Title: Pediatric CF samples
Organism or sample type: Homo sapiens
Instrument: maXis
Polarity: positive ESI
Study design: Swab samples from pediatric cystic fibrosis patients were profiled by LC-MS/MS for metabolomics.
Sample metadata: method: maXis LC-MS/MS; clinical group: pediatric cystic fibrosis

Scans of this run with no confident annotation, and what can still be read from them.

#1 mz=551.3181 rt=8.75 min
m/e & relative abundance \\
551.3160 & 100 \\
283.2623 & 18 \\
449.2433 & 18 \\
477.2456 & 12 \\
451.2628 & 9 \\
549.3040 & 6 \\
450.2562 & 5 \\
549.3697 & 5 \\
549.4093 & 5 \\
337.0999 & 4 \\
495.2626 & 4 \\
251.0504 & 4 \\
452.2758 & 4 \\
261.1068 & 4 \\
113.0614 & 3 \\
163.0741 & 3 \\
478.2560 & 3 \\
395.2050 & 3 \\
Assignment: Best ion formula, uncertain: C28H48NaO9+. Another ion of the same compound would help confirm this.

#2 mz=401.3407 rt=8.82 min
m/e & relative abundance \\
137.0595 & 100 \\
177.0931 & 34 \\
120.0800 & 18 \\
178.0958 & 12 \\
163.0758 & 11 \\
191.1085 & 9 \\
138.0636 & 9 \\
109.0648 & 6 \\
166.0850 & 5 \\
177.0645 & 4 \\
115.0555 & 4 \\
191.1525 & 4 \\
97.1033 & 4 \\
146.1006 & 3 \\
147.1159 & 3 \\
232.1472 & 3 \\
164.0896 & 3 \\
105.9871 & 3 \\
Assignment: Small ions: 120.0800 C8H10N+, 109.0648 C7H9O+. Often a marker: 120.0800 (phenylalanine immonium); isomers are possible.

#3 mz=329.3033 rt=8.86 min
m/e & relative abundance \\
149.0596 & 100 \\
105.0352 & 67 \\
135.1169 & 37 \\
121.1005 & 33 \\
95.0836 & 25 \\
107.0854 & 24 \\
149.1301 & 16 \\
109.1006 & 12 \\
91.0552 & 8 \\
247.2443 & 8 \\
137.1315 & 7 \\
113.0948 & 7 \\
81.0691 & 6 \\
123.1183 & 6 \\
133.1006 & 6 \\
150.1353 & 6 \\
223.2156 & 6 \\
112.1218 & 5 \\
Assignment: Best ion formula, uncertain: C20H41O3+.

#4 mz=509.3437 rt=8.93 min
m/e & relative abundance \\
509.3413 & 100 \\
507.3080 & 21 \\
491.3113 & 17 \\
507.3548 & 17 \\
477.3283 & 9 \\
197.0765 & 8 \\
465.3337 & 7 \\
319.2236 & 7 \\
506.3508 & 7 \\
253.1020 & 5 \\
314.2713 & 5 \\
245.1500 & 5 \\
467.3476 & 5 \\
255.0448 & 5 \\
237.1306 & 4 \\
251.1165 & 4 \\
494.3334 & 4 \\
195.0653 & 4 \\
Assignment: Unknown.

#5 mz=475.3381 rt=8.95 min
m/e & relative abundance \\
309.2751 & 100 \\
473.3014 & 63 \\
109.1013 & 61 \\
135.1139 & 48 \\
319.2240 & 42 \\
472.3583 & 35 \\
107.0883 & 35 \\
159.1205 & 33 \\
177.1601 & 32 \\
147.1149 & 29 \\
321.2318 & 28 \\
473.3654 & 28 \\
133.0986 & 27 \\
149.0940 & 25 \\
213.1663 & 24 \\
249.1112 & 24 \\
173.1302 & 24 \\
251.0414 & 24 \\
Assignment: Small ions: 109.1013 C8H13+.

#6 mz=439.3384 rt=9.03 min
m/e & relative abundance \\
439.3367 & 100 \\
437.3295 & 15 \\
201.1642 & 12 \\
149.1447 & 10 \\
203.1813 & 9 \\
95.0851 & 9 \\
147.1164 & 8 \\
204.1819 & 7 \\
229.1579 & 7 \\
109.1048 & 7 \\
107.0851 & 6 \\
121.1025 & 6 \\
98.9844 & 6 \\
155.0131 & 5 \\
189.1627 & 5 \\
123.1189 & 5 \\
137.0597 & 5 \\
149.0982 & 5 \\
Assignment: Small ions: 147.1164 C11H15+, 107.0851 C8H11+, 95.0851 C7H11+.

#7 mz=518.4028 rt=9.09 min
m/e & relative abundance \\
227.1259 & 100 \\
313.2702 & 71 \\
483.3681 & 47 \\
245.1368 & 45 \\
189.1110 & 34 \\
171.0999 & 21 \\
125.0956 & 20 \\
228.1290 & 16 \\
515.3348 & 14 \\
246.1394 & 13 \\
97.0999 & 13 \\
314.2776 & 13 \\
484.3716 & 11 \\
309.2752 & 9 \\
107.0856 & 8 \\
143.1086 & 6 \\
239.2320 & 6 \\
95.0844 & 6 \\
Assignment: Best ion formula, uncertain: C28H56NO7+. A better scan would help confirm this.

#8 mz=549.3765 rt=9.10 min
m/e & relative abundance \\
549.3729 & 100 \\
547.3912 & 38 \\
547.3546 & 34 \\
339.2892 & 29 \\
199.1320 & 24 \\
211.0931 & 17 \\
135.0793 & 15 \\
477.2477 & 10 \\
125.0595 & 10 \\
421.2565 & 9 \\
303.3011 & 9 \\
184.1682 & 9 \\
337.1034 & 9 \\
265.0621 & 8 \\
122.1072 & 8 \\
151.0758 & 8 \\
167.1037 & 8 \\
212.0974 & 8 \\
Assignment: Small ions: 151.0758 C9H11O2+, 125.0595 C7H9O2+.

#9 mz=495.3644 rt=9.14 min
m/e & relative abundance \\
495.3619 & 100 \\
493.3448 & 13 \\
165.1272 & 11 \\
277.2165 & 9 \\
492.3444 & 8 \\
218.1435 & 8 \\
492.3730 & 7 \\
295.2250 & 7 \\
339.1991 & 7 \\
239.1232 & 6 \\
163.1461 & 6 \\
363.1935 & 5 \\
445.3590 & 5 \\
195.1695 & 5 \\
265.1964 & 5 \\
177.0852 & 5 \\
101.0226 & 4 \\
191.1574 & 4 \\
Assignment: Small ions: 165.1272 C11H17O+, 101.0226 C4H5O3+.

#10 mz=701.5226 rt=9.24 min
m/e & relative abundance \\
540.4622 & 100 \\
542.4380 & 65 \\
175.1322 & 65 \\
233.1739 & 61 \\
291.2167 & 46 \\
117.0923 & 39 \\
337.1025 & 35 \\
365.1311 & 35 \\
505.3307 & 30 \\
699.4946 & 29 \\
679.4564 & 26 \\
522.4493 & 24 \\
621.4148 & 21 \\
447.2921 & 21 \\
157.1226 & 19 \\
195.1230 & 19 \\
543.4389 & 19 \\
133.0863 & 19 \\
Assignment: Small ions: 157.1226 C9H17O2+, 133.0863 C6H13O3+. Often a marker: 133.0863 (polyethylene glycol unit); isomers are possible.

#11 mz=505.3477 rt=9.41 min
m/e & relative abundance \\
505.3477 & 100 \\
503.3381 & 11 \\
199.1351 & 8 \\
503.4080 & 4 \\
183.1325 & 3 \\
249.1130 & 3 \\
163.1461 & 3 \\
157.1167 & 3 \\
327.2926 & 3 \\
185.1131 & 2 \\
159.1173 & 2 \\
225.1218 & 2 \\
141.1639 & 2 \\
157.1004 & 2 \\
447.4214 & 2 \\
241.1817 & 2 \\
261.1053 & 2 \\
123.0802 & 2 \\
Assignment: Best ion formula, uncertain: C28H50NaO6+. A better scan would help confirm this.

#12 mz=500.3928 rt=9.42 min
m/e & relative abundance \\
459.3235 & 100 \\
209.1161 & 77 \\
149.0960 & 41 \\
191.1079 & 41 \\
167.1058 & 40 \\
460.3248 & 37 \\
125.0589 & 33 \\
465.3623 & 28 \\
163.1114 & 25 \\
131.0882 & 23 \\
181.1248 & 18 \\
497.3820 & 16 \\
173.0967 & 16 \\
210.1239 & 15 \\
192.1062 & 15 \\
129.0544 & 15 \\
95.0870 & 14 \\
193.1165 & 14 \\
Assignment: Best ion formula, uncertain: C28H54NO6+.

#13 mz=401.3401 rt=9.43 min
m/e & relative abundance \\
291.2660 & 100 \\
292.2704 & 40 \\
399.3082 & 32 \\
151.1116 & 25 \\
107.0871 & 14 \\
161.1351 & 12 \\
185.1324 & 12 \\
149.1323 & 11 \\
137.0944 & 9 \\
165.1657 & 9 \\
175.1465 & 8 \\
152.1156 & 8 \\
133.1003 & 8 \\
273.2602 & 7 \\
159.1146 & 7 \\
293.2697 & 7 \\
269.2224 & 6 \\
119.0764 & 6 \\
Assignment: Best ion formula, uncertain: C27H45O2+.

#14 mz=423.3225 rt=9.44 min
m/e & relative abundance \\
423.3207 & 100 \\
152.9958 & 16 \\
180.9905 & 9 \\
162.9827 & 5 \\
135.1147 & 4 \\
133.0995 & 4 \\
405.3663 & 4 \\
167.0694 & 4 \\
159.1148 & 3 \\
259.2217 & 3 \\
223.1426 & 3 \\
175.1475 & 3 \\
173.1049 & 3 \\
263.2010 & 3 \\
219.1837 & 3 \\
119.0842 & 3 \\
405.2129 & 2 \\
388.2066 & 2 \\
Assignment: Composition C27H44NaO2+; not identified further. Another ion of the same compound would help confirm this.

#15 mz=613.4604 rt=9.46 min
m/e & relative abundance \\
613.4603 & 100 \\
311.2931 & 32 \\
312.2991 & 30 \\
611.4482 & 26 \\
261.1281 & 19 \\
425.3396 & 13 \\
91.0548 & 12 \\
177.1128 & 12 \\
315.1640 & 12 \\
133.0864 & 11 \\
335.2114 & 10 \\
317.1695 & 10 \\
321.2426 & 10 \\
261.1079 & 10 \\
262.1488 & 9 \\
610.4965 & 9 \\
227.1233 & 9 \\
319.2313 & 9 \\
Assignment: Small ions: 133.0864 C6H13O3+, 91.0548 C7H7+. Often a marker: 133.0864 (polyethylene glycol unit), 91.0548 (benzyl or tropylium); isomers are possible.

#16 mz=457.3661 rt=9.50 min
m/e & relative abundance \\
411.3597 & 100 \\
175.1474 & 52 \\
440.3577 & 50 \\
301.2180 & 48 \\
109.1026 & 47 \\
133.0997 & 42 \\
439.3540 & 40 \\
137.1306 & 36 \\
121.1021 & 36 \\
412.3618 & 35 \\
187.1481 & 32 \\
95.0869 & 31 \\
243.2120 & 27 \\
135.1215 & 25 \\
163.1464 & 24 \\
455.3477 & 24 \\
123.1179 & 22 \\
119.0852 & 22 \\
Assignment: Composition C30H49O3+; not identified further.

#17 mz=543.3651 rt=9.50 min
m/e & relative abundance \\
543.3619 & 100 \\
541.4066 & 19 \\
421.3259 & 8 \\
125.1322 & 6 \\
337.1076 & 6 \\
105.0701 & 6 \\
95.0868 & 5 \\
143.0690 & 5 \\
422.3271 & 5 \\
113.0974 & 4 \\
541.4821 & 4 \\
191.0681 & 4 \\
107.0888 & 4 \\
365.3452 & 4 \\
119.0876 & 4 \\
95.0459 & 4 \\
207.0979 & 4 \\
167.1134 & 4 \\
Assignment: Small ions: 125.1322 C9H17+, 105.0701 C8H9+.

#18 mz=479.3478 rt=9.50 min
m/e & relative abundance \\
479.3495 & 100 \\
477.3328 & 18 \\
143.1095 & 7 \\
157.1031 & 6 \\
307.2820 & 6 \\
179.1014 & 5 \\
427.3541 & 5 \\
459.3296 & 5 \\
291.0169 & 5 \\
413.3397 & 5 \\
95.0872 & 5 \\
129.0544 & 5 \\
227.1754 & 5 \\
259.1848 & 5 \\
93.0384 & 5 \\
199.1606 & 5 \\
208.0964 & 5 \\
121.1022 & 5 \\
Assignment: Best ion formula, uncertain: C30H48NaO3+.

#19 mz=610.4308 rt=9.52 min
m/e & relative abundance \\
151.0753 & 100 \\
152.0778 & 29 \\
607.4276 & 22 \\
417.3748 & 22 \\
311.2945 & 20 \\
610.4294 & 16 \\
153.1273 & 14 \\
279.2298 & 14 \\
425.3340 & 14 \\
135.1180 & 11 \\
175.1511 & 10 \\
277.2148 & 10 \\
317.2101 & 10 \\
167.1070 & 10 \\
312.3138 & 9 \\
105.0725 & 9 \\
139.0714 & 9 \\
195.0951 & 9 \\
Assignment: Small ions: 167.1070 C10H15O2+, 153.1273 C10H17O+.

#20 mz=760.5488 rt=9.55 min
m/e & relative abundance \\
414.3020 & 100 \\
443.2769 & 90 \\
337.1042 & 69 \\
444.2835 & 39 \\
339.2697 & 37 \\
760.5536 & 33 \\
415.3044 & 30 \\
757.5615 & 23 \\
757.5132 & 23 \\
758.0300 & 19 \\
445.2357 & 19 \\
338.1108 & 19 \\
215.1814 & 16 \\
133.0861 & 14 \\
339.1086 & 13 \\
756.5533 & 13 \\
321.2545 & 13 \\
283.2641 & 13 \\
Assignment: Best ion formula, uncertain: C48H74NO6+. A better scan would help confirm this.

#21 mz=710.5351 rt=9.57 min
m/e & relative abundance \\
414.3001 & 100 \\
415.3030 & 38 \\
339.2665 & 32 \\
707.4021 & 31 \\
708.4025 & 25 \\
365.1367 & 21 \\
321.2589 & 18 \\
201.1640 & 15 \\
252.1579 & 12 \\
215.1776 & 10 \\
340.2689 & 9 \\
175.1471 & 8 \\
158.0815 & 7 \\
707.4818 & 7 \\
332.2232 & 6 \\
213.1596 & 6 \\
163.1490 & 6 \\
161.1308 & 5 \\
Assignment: Best ion formula, uncertain: C44H72NO6+. (p = 0.53).
Peaks: 158.0815 C7H12NO3+ | 175.1471 C13H19+ | 201.1640 C15H21+ | 252.1579 C14H22NO3+ | 339.2665 C24H35O+ | 365.1367 C22H21O5+ | 414.3001 C26H40NO3+
Structure candidates for C44H71NO6 [M+H]+, most likely first: CCC=CCC=CCC=CCCCCCCCC(=O)OC1CCC2(C)C(CCC3C2CC(O)C2(C)C(C(C)CCC(=O)NCC(=O)O)CCC32)C1, p=28% | something else, p=72%

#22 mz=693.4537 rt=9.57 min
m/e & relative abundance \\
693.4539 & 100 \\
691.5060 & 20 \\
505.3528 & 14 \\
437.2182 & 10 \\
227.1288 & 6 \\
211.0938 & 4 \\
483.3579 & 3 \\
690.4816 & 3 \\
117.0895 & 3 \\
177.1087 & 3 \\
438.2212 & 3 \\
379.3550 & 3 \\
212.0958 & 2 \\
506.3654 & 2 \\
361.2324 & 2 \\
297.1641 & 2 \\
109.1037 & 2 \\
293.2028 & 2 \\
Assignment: Best ion formula, uncertain: C37H66NaO10+. Another ion of the same compound would help confirm this.

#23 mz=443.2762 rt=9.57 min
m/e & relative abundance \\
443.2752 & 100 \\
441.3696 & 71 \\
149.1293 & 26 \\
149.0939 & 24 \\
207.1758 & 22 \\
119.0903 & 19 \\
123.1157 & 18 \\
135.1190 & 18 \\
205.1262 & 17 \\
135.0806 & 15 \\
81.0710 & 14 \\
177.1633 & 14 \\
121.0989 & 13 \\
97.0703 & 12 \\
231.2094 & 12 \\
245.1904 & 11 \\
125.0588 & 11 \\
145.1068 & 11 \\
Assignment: Small ions: 135.0806 C9H11O+.

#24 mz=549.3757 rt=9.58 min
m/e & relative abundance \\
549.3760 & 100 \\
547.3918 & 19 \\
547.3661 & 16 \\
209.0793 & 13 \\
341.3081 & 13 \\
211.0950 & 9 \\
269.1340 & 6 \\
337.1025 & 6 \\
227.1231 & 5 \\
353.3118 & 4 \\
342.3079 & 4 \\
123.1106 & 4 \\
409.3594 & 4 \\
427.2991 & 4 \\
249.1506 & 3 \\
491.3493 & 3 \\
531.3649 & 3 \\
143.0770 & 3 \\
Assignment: Losses from the precursor: H2O to 531.3649.

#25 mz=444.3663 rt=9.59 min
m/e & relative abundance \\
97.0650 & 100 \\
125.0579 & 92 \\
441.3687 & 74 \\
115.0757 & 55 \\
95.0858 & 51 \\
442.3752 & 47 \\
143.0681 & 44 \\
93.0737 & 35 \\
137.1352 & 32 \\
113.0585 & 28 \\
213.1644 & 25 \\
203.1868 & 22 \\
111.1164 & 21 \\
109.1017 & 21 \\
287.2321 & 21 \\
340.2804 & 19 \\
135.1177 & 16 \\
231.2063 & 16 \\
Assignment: Best ion formula, uncertain: C25H50NO5+.
